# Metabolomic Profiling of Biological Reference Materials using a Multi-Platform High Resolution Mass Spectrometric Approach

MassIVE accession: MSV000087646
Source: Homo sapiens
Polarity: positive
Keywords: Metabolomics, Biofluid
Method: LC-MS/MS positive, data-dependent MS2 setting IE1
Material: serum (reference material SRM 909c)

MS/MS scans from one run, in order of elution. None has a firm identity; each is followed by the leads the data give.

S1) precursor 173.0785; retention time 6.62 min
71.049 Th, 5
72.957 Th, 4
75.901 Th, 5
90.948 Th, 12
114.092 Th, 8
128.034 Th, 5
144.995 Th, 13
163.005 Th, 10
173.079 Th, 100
Tentative composition C6H14NaO4+. This ion alone may not settle the call.

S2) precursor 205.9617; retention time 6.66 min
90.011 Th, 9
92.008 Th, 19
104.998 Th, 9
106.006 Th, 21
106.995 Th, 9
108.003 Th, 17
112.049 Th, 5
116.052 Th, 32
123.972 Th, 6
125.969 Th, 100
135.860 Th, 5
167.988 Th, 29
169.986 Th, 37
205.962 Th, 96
Tentative composition C4H8Cl2NO2S+. What was isolated is the M+2 isotope of that ion.

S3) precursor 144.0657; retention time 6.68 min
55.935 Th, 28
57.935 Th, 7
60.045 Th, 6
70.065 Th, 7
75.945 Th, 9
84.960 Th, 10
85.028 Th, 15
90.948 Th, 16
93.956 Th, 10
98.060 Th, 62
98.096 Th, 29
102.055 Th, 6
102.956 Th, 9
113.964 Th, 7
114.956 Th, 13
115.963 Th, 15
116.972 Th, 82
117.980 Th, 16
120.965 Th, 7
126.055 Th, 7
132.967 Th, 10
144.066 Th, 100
Composition C6H10NO3+; not identified further. A better scan would help confirm this.

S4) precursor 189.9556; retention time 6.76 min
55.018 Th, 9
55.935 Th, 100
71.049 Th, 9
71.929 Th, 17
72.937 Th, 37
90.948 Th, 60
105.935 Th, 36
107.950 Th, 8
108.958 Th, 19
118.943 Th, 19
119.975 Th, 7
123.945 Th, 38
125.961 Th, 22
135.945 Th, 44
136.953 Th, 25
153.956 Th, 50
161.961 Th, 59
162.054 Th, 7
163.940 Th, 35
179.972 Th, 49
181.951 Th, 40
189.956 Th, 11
Reads as inorganic or metal-containing ion.

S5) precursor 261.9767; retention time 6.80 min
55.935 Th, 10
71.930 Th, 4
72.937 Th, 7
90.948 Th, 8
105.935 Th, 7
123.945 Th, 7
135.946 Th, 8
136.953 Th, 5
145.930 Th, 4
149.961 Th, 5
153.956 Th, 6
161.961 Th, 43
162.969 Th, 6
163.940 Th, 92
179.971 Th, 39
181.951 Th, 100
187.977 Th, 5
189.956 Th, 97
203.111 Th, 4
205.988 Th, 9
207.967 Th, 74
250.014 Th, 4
Reads as inorganic or metal-containing ion.

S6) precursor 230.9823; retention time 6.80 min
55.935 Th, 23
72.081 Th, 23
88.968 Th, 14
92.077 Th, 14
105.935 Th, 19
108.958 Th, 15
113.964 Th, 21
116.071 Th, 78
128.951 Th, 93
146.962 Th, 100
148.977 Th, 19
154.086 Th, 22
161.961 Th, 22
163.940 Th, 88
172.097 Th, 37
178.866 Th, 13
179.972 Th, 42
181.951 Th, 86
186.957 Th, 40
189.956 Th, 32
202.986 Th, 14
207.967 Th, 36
Reads as inorganic or metal-containing ion.

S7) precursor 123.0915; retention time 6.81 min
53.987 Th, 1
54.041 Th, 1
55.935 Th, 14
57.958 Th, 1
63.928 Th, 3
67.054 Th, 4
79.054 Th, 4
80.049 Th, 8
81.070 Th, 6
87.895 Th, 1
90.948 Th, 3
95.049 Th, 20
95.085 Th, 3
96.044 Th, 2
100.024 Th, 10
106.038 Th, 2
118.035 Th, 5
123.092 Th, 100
Composition C7H11N2+; not identified further. This ion alone may not settle the call.

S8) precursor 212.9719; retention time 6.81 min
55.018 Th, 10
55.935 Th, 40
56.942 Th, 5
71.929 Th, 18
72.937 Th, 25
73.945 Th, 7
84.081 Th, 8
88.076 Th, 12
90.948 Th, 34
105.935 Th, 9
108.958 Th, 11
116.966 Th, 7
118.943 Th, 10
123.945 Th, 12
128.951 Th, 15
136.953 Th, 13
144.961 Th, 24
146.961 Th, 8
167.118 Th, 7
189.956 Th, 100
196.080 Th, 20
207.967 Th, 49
Reads as inorganic or metal-containing ion.
